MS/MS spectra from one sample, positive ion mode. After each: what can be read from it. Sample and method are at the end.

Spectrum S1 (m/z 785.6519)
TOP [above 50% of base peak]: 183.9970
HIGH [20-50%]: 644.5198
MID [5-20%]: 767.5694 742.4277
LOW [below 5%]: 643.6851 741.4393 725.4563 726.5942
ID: Best ion formula, uncertain: C45H90N2O6P+. Much of the strong signal is not assigned to this ion. It comes off at 22.3 min.

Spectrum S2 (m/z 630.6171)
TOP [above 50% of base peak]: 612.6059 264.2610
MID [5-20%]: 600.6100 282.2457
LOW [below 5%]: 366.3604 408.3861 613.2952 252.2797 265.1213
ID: Best ion formula, uncertain: C42H80NO2+. It comes off at 24.3 min.
Chance of each structure for C42H79NO2 [M+H]+: N-(3-hydroxyoctadec-4-en-2-yl)tetracosa-2,4-dienamide, CCCCCCCCCCCCCC=CC(O)C(C)NC(=O)C=CC=CCCCCCCCCCCCCCCCCCCC, p=20%; none of these, p=80%
Peaks: 600.6100 = C41H78NO+ (CH2O lost); 612.6059 = C42H78NO+ (H2O lost)

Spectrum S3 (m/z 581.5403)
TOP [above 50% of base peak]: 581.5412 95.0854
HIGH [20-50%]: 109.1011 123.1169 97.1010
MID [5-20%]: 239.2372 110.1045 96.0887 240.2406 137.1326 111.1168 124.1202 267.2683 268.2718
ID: Best ion formula, uncertain: C37H71O4+. It comes off at 24.1 min.

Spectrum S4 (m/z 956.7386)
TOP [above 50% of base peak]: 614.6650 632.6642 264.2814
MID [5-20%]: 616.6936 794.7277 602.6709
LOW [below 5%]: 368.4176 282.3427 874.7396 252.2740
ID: The ion is C54H102NO12+. This scan alone may not settle the call. It comes off at 23.9 min.

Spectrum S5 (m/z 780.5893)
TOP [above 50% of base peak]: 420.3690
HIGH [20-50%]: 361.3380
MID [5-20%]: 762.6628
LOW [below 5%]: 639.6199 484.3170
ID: Best ion formula, uncertain: C45H83NO7P+. It comes off at 23.0 min.

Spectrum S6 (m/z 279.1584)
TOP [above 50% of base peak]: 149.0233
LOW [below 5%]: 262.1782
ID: C16H23O4+; most likely C16H22O4 as [M+H]+. No structure assigned. Class: Benzene and substituted derivatives. This scan alone may not settle the call. It comes off at 23.6 min.
Chance of each structure for C16H22O4 [M+H]+: Dibutyl phthalate, CCCCOC(=O)c1ccccc1C(=O)OCCCC, p=27%; Diisobutyl phthalate, CC(C)COC(=O)c1ccccc1C(=O)OCC(C)C, p=7%; Octyl hydrogen phthalate, CCCCCCCCOC(=O)c1ccccc1C(=O)O, p=6%; none of these, p=60%
Peaks: 149.0233 = C8H5O3+

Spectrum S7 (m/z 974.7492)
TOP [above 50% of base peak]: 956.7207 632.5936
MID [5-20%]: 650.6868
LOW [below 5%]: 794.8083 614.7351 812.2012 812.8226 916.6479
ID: Best ion formula, uncertain: C54H104NO13+. This scan alone may not settle the call. It comes off at 23.9 min.

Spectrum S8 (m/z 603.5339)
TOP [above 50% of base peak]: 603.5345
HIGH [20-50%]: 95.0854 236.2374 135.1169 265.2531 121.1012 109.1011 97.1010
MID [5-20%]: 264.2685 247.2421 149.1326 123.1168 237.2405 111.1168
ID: C39H71O4+; most likely C39H72O5 as [M+H-H2O]+. No structure assigned. Class: Glycerolipids. It comes off at 23.4 min.
Peaks: 95.0854 = C7H11+; 97.1010 = C7H13+; 109.1011 = C8H13+; 111.1168 = C8H15+; 121.1012 = C9H13+; 123.1168 = C9H15+; 135.1169 = C10H15+; 149.1326 = C11H17+; 247.2421 = C18H31+; 265.2531 = C18H33O+; 603.5345 = C39H71O4+ precursor

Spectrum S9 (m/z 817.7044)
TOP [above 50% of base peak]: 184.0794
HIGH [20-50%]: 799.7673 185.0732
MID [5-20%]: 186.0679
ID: Best ion formula, uncertain: C47H96N2O6P+. What was isolated is the M+2 isotope of that ion. It comes off at 24.3 min.

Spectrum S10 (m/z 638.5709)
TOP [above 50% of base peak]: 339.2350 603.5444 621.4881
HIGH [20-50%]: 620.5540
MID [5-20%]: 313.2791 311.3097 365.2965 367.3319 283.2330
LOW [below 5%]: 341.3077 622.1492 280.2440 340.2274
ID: Best ion formula, uncertain: C39H76NO5+. Much of the strong signal is not assigned to this ion. It comes off at 23.4 min.

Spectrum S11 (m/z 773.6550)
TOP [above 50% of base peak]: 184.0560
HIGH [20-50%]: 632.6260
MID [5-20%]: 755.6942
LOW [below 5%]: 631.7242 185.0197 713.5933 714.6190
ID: Best ion formula, uncertain: C44H90N2O6P+. This scan alone may not settle the call. Much of the strong signal is not assigned to this ion. It comes off at 22.8 min.

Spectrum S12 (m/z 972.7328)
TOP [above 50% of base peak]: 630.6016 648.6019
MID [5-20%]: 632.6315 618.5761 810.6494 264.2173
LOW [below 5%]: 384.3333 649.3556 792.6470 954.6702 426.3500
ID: C54H102NO13+; most likely C54H101NO13 as [M+H]+. No structure assigned. Class: Sphingolipids. This scan alone may not settle the call. It comes off at 23.7 min.
Peaks: 264.2173 = C13H30NO4+; 630.6016 = C38H80NO5+; 632.6315 = C42H82NO2+

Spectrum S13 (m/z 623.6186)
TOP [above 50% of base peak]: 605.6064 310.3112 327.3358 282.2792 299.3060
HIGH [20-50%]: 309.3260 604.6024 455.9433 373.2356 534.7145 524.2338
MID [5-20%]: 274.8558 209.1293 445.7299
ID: Likely inorganic or metal-containing ion. This scan alone may not settle the call. It comes off at 22.8 min.

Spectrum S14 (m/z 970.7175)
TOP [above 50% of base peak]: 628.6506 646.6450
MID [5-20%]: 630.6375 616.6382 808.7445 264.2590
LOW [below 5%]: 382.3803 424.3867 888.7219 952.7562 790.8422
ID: The ion is C54H100NO13+. This scan alone may not settle the call. It comes off at 22.7 min.

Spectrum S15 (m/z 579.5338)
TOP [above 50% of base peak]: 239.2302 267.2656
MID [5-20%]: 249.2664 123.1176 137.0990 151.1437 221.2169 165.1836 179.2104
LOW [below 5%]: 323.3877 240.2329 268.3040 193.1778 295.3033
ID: The ion is C37H71O4+. This scan alone may not settle the call. It comes off at 24.1 min.

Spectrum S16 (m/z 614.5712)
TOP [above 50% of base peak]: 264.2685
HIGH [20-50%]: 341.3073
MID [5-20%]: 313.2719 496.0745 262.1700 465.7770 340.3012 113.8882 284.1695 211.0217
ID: The ion is C37H76NO5+. This scan alone may not settle the call. It comes off at 24.1 min.

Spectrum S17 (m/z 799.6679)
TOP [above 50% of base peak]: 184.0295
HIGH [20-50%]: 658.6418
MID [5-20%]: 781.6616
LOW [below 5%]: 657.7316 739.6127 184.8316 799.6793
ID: Best ion formula, uncertain: C46H92N2O6P+. This scan alone may not settle the call. It comes off at 22.7 min.

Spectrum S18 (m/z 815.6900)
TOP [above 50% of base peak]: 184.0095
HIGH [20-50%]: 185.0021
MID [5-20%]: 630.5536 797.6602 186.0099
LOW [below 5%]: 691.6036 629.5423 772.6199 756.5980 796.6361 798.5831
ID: Best ion formula, uncertain: C47H94N2O6P+. What was isolated is the M+2 isotope of that ion. It comes off at 22.8 min.

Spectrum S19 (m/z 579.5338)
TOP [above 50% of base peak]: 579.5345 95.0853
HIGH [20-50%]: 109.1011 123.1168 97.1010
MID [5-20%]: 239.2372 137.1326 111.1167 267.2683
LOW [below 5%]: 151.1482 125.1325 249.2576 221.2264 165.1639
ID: Best ion formula, uncertain: C37H71O4+. It comes off at 24.0 min.
Peaks: 95.0853 = C7H11+; 97.1010 = C7H13+; 109.1011 = C8H13+; 111.1167 = C8H15+; 123.1168 = C9H15+; 125.1325 = C9H17+; 137.1326 = C10H17+; 151.1482 = C11H19+; 165.1639 = C12H21+; 221.2264 = C16H29+; 239.2372 = C16H31O+; 249.2576 = C18H33+; 267.2683 = C18H35O+; 579.5345 = C37H71O4+ precursor

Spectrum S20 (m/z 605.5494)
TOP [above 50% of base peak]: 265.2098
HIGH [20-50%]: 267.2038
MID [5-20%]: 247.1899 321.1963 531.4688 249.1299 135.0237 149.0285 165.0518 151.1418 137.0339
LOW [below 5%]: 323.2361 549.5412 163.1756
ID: The ion is C39H73O4+. This scan alone may not settle the call. It comes off at 22.2 min.

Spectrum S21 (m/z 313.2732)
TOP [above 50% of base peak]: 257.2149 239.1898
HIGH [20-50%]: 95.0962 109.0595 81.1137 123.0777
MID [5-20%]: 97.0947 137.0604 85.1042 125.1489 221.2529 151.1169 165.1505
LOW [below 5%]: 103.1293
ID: Best ion formula, uncertain: C19H37O3+. This scan alone may not settle the call. Much of the strong signal is not assigned to this ion. It comes off at 23.3 min.

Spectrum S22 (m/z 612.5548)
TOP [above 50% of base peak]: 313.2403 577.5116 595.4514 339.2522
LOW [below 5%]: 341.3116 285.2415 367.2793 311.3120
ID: Best ion formula, uncertain: C37H74NO5+. It comes off at 23.2 min.

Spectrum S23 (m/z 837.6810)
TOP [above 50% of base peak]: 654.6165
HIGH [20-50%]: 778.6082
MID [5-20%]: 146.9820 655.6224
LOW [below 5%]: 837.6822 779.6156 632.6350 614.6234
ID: Probably SM 42:1;O2, C47H95N2O6P, as [M+Na]+. It comes off at 24.1 min.
Peaks: 146.9820 = C2H5NaO4P+; 778.6082 = C44H86NNaO6P+ (C3H9N lost); 837.6822 = C47H95N2NaO6P+ precursor

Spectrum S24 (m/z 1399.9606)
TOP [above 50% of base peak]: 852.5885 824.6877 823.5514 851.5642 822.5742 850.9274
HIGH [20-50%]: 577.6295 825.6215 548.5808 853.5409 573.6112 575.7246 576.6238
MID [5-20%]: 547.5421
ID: Best ion formula, uncertain: C77H141O17P2+. Another ion of the same compound would help confirm this. Much of the strong signal is not assigned to this ion. It comes off at 24.4 min.

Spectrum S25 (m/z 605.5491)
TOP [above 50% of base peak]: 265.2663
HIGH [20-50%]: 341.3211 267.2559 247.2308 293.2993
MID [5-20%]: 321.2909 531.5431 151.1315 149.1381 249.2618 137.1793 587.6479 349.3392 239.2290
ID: The ion is C39H73O4+. This scan alone may not settle the call. It comes off at 24.2 min.

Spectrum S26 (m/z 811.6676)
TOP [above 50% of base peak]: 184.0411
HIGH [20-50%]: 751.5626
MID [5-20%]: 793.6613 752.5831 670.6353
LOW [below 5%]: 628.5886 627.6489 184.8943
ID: Best ion formula, uncertain: C47H92N2O6P+. This scan alone may not settle the call. It comes off at 22.3 min.

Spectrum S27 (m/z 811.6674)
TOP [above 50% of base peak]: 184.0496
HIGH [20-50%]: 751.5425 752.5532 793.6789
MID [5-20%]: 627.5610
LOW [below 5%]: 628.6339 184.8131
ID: Probably SM 42:3;O2, C47H91N2O6P, as [M+H]+. This scan alone may not settle the call. It comes off at 22.2 min.
Peaks: 627.5610 = C37H76N2O3P+

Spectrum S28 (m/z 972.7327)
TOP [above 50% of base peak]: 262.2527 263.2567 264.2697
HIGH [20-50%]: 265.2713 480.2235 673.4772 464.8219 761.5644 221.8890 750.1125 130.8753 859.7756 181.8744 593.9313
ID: Best ion formula, uncertain: C54H102NO13+. It comes off at 22.9 min.

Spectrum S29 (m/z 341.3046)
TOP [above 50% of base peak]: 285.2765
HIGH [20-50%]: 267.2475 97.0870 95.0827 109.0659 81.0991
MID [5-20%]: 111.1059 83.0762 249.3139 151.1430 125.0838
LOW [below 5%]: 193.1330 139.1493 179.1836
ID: The ion is C21H41O3+. This scan alone may not settle the call. It comes off at 24.1 min.

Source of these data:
Source: Homo sapiens
Instrument: LTQ Orbitrap Velos
Treatment: mock infection
Method: positive ion mode lipidomics, LC-MS/MS
Time: 48 h post infection
Material: cultured cells (lipid extract)
Strain: Huh7 cell line
Project: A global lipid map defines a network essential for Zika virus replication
Tags: lipidomics, Zika virus
